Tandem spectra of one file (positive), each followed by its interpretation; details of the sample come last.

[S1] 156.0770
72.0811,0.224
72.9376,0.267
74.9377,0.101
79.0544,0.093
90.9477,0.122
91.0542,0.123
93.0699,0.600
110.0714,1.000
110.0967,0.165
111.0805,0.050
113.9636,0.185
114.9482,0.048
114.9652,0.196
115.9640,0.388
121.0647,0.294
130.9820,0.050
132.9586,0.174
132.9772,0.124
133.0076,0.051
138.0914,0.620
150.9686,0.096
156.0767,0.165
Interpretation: Best ion formula, uncertain: C6H10N3O2+. This scan alone may not settle the call. Retention time: 24 s.

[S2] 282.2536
72.0812,0.240 C4H10N+
85.9510,0.058
211.1807,0.652 C12H23N2O+ (loss of C4H9N)
212.1825,0.066
276.2485,0.056
282.2535,1.000 C16H32N3O+ precursor
Interpretation: Best ion formula, uncertain: C16H32N3O+. Retention time: 133 s.
Structure candidates for C16H31N3O [M+H]+, most likely first: N-[2-(5-nonyl-1,3,4-oxadiazol-2-yl)ethyl]propan-1-amine, CCCCCCCCCc1nnc(CCNCCC)o1: 0.12 | N-[2-(5-nonyl-1,3,4-oxadiazol-2-yl)ethyl]propan-2-amine, CCCCCCCCCc1nnc(CCNC(C)C)o1: 0.03 | something else: 0.85

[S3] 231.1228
55.0548,0.108 C4H7+
57.0341,0.109 C3H5O+
63.9530,0.045
69.0703,0.136 C5H9+
83.0857,1.000 C6H11+
83.9491,0.054
84.9600,0.407
91.9155,0.060
93.0766,0.054
105.9394,0.053
111.0806,0.491 C7H11O+
119.0830,0.057
120.8363,0.051
121.0644,0.070 C8H9O+
157.0862,0.275 C8H13O3+ (loss of C3H6O2)
174.9002,0.107
175.0966,0.575 C8H15O4+ (loss of C3H4O)
192.9115,0.133
198.1867,0.060
213.0435,0.130
226.8943,0.069
231.1230,0.370 C11H19O5+ precursor
Interpretation: Likely formula C11H18O5 ([M+H]+, ion C11H19O5+). Retention time: 160 s.
Structure candidates for C11H18O5 [M+H]+, most likely first: 8-(oxiran-2-ylmethoxy)-8-oxooctanoic acid, O=C(O)CCCCCCC(=O)OCC1CO1: 0.29 | something else: 0.71

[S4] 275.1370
56.9230,0.051
127.9794,0.062
157.8394,0.074
211.9745,0.068
241.1172,0.061
248.1251,1.000 C12H19NNaO3+ (loss of HCN)
275.1365,0.850 C13H20N2NaO3+ precursor
Interpretation: Best ion formula, uncertain: C13H20N2NaO3+. Retention time: 174 s.

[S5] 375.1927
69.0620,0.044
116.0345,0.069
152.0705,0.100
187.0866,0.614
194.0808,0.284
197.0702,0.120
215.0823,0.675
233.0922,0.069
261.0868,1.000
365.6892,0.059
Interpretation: Small ions: 152.0705 C8H10NO2+, 116.0345 C4H6NO3+. Formula: undetermined. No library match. Retention time: 197 s.

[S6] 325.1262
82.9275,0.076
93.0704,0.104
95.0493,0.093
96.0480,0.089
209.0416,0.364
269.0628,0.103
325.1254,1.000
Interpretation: Losses from the precursor: C4H8 to 269.0628. Small ions: 95.0493 C6H7O+, 93.0704 C7H9+. Formula: undetermined. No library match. Retention time: 211 s.

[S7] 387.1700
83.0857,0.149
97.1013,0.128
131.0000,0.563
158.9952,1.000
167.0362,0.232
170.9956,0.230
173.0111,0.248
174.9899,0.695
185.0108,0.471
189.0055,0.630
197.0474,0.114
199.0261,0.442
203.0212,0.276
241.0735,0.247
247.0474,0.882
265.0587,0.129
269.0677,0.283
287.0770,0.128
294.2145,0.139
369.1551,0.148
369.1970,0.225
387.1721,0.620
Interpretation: Small ions: 97.1013 C7H13+, 83.0857 C6H11+. Formula: undetermined. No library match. Retention time: 264 s.

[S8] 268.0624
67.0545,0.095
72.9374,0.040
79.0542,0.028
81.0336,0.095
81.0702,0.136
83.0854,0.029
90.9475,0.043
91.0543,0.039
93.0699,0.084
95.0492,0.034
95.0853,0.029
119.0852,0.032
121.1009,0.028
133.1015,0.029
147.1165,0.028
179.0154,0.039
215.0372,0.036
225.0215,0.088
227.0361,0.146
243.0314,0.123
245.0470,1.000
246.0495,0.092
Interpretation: Likely iron adduct ion: FeC11H18NO3+. Retention time: 266 s.

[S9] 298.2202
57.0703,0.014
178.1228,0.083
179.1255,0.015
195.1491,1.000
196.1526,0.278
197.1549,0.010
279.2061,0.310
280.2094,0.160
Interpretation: Best ion formula, uncertain: C16H29N2O3+. The selected precursor is its M+1 isotope peak. Retention time: 267 s.

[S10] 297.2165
69.8803,0.014
84.9594,0.018
86.0965,0.021
104.1069,0.066 C5H14NO+
135.0800,0.022
148.9886,0.015
158.0267,0.017
177.0912,0.023
178.1225,0.080 C11H16NO+
184.0731,0.019
195.1491,1.000 C11H19N2O+
196.1521,0.022
218.1105,0.020
218.1328,0.016
225.8327,0.017
232.9283,0.069
250.9397,0.025
265.1404,0.021
279.2060,0.341 C16H27N2O2+ (loss of H2O)
280.2073,0.019
297.2164,0.036 C16H29N2O3+ precursor
Interpretation: Likely formula C16H28N2O3 ([M+H]+, ion C16H29N2O3+). Retention time: 269 s.

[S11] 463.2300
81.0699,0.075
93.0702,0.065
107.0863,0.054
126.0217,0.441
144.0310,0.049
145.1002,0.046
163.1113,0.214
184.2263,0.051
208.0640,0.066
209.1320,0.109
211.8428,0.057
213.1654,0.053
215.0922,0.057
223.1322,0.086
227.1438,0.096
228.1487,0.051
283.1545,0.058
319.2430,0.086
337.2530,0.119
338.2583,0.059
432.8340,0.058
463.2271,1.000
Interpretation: Small ions: 93.0702 C7H9+, 81.0699 C6H9+. Formula: undetermined. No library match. Retention time: 270 s.

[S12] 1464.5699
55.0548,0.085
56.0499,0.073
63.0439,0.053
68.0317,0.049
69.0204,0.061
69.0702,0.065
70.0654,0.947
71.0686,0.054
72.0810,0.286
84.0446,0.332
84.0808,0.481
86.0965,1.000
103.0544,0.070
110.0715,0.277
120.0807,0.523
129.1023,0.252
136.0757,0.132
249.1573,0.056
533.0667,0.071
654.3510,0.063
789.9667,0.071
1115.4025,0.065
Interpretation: Small ions: 136.0757 C8H10NO+, 129.1023 C6H13N2O+, 120.0807 C8H10N+, 110.0715 C5H8N3+, 103.0544 C8H7+, 86.0965 C5H12N+, 84.0808 C5H10N+, 84.0446 C4H6NO+, 72.0810 C4H10N+, 70.0654 C4H8N+, 69.0702 C5H9+, 63.0439 C2H7O2+, 56.0499 C3H6N+, 55.0548 C4H7+. Formula: undetermined. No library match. Retention time: 277 s.

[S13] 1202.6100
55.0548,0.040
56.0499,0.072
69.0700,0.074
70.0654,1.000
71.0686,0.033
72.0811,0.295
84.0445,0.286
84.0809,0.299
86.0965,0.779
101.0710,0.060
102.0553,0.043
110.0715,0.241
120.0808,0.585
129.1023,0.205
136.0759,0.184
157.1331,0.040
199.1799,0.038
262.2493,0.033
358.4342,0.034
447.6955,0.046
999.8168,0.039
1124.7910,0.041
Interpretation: Small ions: 136.0759 C8H10NO+, 129.1023 C6H13N2O+, 120.0808 C8H10N+, 110.0715 C5H8N3+, 101.0710 C4H9N2O+, 86.0965 C5H12N+, 84.0809 C5H10N+, 84.0445 C4H6NO+, 72.0811 C4H10N+, 70.0654 C4H8N+, 69.0700 C5H9+, 56.0499 C3H6N+. Formula: undetermined. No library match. Retention time: 279 s.

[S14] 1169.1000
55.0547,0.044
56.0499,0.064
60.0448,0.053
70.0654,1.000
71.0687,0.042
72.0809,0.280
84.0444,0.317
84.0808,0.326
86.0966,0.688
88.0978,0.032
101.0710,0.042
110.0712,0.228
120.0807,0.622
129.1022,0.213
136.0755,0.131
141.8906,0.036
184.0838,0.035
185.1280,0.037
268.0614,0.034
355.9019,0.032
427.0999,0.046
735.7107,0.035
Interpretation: Small ions: 136.0755 C8H10NO+, 129.1022 C6H13N2O+, 120.0807 C8H10N+, 110.0712 C5H8N3+, 86.0966 C5H12N+, 84.0808 C5H10N+, 84.0444 C4H6NO+, 72.0809 C4H10N+, 70.0654 C4H8N+, 60.0448 C2H6NO+, 56.0499 C3H6N+. Formula: undetermined. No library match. Retention time: 280 s.

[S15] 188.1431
59.0496,0.073
67.0546,0.738 C5H7+
68.0580,0.073
81.0699,0.069 C6H9+
83.0856,0.096 C6H11+
88.0216,0.083
91.0542,0.158 C7H7+ (loss of C6H11N)
93.0698,0.058 C7H9+ (loss of C6H9N)
95.0856,0.072 C7H11+ (loss of C6H7N)
105.0699,0.680 C8H9+ (loss of C5H9N)
106.0782,0.098
109.1012,1.000 C8H13+ (loss of C5H5N)
110.1045,0.227
119.0855,0.154 C9H11+ (loss of C4H7N)
137.0960,0.034
143.0860,0.084 C11H11+ (loss of C2H7N)
155.1069,0.083
159.1043,0.071
171.1168,0.056 C13H15+ (loss of NH3)
173.1176,0.207
174.1209,0.059
188.1433,0.654 C13H18N+ precursor
Interpretation: Best ion formula, uncertain: C13H18N+. This spectrum alone may not be enough to confirm it. Retention time: 309 s.

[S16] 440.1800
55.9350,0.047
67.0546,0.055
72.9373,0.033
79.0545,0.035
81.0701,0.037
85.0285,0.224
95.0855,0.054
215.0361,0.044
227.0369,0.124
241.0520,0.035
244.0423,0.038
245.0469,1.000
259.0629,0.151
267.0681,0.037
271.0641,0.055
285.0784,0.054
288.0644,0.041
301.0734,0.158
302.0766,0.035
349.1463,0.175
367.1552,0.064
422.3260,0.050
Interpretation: Small ions: 95.0855 C7H11+, 85.0285 C4H5O2+, 67.0546 C5H7+. Formula: undetermined. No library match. Retention time: 314 s.

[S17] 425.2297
57.0340,1.000 C3H5O+
58.0374,0.039
59.0496,0.393 C3H7O+
72.0500,0.026
81.0699,0.049 C6H9+
99.0806,0.204 C6H11O+
115.0754,0.172 C6H11O2+
117.0917,0.048 C6H13O2+
157.1224,0.348 C9H17O2+
158.1267,0.041
184.0730,0.038
229.0758,0.064
269.1062,0.068
281.1345,0.035
Interpretation: Best ion formula, uncertain: C21H38KO6+. Another ion of the same compound would help confirm this. Retention time: 314 s.

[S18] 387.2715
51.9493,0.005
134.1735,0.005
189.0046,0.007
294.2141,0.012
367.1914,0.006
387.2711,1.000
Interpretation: The ion is C19H40NaO6+. Another ion of the same compound would help confirm this. Retention time: 337 s.

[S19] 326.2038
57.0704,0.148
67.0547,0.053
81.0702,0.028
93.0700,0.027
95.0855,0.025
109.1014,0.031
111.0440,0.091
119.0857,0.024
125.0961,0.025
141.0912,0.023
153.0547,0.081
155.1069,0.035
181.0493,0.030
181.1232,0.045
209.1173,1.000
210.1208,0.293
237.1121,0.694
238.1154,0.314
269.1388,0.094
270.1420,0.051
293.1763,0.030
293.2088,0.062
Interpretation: Best ion formula, uncertain: C18H29O5+. The selected precursor is its M+1 isotope peak. Retention time: 362 s.

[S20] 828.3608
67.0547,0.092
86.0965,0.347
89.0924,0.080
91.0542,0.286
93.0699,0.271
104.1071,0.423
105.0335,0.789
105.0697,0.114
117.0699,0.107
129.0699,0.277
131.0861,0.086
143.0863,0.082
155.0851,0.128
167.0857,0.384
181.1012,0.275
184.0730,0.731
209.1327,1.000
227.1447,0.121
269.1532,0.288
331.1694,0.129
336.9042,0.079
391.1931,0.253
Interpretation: Small ions: 155.0851 C12H11+, 131.0861 C10H11+, 129.0699 C10H9+, 117.0699 C9H9+, 105.0697 C8H9+, 104.1071 C5H14NO+, 93.0699 C7H9+, 91.0542 C7H7+, 86.0965 C5H12N+, 67.0547 C5H7+. Formula: undetermined. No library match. Retention time: 372 s.

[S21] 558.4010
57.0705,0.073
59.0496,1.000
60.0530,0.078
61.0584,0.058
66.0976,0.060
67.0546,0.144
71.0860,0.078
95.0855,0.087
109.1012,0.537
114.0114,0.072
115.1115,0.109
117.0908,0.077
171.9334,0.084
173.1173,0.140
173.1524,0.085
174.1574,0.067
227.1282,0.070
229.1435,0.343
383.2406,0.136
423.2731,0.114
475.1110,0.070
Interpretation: Small ions: 173.1173 C9H17O3+, 117.0908 C6H13O2+, 115.1115 C7H15O+, 109.1012 C8H13+, 95.0855 C7H11+, 71.0860 C5H11+, 67.0546 C5H7+, 59.0496 C3H7O+, 57.0705 C4H9+. Formula: undetermined. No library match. Retention time: 400 s.

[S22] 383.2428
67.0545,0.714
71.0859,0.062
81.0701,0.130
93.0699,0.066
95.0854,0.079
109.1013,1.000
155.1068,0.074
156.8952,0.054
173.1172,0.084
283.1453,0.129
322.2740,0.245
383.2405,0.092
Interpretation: Formula candidates: C21H35O6+, score 0.76. If C21H35O6+: assigned ions: 173.1172 C9H17O3+, 155.1068 C9H15O2+, 109.1013 C8H13+, 95.0854 C7H11+, 93.0699 C7H9+, 81.0701 C6H9+, 71.0859 C5H11+, 67.0545 C5H7+. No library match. Retention time: 403 s.

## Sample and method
Organism: Mus musculus
Acquired on: Q Exactive
Preparation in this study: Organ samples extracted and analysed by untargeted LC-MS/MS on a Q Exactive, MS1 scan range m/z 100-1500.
Sex: female
Material: trachea
Project: ABX 3D Mouse Plates 22-28
